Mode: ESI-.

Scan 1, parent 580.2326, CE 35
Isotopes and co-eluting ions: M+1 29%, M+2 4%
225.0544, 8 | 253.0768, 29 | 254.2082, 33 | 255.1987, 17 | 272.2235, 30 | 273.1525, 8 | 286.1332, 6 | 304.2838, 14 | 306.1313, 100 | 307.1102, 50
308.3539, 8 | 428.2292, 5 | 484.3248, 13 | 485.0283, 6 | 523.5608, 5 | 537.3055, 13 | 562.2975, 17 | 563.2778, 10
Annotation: Tentative formulas, best first: C27H38N3O9S- 0.15. Retention time: 3567 s.

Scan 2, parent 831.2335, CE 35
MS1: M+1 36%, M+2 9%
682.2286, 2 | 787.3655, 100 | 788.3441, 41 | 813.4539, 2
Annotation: Tentative composition C39H43O20-. A better scan would help confirm this. Some main peaks are unassigned, so the spectrum may be mixed. Retention time: 3418 s.

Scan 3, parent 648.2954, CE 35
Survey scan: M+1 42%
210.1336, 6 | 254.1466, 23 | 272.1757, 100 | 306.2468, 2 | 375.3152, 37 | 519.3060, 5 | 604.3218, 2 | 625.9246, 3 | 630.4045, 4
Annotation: Tentative formulas, best first: C32H46N3O9S- 0.09. Retention time: 3453 s.

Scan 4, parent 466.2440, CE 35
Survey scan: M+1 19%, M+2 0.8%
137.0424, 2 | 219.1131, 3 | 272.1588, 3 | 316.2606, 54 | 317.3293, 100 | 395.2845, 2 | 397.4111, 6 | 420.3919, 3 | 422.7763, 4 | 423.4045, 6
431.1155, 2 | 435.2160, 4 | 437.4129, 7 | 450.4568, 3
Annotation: The ion is C24H36NO8-. A better scan would help confirm this. Some main peaks are unassigned, so the spectrum may be mixed. Retention time: 3548 s.

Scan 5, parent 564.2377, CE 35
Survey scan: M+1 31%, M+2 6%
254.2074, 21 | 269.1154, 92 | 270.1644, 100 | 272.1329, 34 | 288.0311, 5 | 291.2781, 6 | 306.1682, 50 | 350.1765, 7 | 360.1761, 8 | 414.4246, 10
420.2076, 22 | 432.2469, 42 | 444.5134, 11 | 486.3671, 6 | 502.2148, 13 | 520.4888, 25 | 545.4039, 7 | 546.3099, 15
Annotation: Tentative formulas, best first: C27H38N3O8S- 0.32. Retention time: 3553 s.

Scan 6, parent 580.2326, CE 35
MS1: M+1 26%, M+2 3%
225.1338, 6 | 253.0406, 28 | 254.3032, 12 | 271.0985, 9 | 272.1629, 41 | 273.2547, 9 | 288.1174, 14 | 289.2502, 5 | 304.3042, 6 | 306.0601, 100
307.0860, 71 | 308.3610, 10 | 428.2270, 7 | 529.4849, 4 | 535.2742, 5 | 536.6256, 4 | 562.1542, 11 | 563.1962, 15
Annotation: Tentative formulas, best first: C27H38N3O9S- 0.22. Retention time: 3570 s.

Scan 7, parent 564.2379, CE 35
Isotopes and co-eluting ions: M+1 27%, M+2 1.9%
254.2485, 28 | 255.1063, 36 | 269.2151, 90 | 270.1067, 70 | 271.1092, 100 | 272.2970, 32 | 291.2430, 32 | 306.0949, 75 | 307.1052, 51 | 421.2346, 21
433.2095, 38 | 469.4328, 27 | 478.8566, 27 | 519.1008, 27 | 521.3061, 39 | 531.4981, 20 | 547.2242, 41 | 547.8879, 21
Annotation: Tentative formulas, best first: C27H38N3O8S- 0.18. Retention time: 3568 s.

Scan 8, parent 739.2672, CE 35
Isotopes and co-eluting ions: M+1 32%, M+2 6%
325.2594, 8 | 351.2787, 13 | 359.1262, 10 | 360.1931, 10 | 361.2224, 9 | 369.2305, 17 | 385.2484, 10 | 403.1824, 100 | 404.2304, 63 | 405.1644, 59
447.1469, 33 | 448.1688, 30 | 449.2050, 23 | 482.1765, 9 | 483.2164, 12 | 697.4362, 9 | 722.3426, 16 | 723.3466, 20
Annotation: Unassigned. Retention time: 3515 s.

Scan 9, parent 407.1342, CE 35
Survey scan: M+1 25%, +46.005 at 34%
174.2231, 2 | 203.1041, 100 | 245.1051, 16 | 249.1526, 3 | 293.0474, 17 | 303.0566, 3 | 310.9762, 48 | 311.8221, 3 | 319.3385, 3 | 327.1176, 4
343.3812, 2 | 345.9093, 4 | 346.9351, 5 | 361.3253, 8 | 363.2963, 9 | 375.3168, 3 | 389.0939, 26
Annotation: Tentative composition C20H23O9-. A better scan would help confirm this. Some main peaks are unassigned, so the spectrum may be mixed. Retention time: 3485 s.

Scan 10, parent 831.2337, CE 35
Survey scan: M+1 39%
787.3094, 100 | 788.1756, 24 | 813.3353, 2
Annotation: Tentative composition C39H43O20-. A better scan would help confirm this. Some main peaks are unassigned, so the spectrum may be mixed. Retention time: 3422 s.

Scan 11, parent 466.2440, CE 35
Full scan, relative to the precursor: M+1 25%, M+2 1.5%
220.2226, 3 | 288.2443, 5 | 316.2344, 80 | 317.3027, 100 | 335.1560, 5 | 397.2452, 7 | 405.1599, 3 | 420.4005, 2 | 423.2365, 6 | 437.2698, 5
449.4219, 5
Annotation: The ion is C24H36NO8-. A better scan would help confirm this. Some main peaks are unassigned, so the spectrum may be mixed. Retention time: 3545 s.

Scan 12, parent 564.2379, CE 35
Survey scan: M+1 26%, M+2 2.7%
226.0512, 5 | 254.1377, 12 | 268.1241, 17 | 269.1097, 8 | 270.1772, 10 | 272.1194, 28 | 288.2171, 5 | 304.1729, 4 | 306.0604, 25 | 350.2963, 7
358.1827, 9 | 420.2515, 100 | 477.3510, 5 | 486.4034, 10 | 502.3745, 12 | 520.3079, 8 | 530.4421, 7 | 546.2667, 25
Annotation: Tentative formulas, best first: C27H38N3O8S- 0.24. Retention time: 3505 s.

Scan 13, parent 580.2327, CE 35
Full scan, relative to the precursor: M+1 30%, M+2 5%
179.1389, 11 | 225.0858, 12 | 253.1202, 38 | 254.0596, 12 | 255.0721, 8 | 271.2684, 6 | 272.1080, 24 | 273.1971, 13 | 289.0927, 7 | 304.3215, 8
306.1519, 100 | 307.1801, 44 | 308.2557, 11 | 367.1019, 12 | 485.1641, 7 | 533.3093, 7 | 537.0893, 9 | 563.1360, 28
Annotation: Tentative formulas, best first: C27H38N3O9S- 0.24. Retention time: 3541 s.

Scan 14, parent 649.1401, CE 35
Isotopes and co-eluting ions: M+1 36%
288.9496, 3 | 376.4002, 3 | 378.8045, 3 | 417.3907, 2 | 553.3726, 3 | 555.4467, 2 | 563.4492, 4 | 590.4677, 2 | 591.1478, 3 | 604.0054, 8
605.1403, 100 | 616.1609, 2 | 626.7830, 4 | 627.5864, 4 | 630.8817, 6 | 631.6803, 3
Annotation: Tentative composition C29H29O17-. A better scan would help confirm this. Some main peaks are unassigned, so the spectrum may be mixed. Retention time: 3546 s.

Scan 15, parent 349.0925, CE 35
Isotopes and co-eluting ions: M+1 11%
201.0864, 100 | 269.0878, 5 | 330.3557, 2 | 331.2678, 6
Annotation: Tentative composition C17H17O8-. A better scan would help confirm this. Some main peaks are unassigned, so the spectrum may be mixed. Retention time: 3471 s.

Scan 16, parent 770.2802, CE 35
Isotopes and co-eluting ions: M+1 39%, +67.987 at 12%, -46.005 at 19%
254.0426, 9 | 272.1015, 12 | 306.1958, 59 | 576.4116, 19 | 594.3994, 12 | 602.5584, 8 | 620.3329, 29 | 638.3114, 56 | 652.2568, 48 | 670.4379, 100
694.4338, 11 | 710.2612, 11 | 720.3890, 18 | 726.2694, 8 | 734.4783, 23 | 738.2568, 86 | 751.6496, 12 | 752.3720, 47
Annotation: Losses from the precursor: CH4O to 738.2568, C2H4O2 to 710.2612. Retention time: 3491 s.

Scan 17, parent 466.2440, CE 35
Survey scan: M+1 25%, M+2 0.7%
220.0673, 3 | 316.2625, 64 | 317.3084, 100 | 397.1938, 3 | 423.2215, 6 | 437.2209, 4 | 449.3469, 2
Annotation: The ion is C24H36NO8-. A better scan would help confirm this. Some main peaks are unassigned, so the spectrum may be mixed. Retention time: 3550 s.

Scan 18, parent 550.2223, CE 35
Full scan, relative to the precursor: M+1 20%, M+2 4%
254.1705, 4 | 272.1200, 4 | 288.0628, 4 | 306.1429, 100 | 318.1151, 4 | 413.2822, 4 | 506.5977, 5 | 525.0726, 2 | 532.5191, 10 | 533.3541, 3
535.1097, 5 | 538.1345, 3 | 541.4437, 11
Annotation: Tentative formulas, best first: C26H36N3O8S- 0.25. Retention time: 3555 s.

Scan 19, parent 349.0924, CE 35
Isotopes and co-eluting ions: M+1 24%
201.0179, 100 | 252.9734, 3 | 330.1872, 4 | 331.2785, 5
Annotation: Tentative composition C17H17O8-. Retention time: 3477 s.

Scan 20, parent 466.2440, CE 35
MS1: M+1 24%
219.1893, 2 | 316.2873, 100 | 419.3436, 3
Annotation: The ion is C24H36NO8-. A better scan would help confirm this. Some main peaks are unassigned, so the spectrum may be mixed. Retention time: 3542 s.

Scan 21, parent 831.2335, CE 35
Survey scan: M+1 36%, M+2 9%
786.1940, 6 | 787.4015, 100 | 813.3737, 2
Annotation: Tentative composition C39H43O20-. A better scan would help confirm this. Some main peaks are unassigned, so the spectrum may be mixed. Retention time: 3417 s.

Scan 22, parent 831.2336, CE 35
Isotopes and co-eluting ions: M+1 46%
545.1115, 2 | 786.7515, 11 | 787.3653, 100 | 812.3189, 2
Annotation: Tentative composition C39H43O20-. A better scan would help confirm this. Some main peaks are unassigned, so the spectrum may be mixed. Retention time: 3415 s.

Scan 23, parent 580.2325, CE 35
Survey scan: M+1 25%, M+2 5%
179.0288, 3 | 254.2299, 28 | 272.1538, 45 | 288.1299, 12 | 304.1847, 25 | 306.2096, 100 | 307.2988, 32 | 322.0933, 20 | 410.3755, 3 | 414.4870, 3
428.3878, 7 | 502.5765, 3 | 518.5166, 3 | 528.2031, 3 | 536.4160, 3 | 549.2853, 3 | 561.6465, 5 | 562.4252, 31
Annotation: Tentative formulas, best first: C27H38N3O9S- 0.08. Retention time: 3565 s.

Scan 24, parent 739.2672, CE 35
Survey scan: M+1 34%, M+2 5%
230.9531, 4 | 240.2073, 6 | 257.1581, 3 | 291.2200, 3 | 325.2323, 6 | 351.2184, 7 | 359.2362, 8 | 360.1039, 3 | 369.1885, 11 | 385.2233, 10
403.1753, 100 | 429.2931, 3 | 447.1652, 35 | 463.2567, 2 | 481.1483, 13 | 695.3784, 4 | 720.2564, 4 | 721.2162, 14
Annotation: Unknown. Retention time: 3510 s.

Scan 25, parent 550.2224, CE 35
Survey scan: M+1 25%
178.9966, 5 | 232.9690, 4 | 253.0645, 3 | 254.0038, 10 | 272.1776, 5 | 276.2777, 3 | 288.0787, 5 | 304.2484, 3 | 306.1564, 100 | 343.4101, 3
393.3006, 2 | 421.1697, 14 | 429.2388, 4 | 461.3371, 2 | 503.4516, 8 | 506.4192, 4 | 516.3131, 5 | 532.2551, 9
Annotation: Tentative formulas, best first: C26H36N3O8S- 0.10. Retention time: 3557 s.

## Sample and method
Listed for the study as a whole: Petroselinum crispum, blank sample
Mass spectrometer: LTQ-FT (Thermo Fisher Scientific)
Sample: treatment: cultivation shelf grown; organism: Petroselinum crispum; cultivar: Paramount; tissue: root
Dataset: LC-MS analysis of parsley
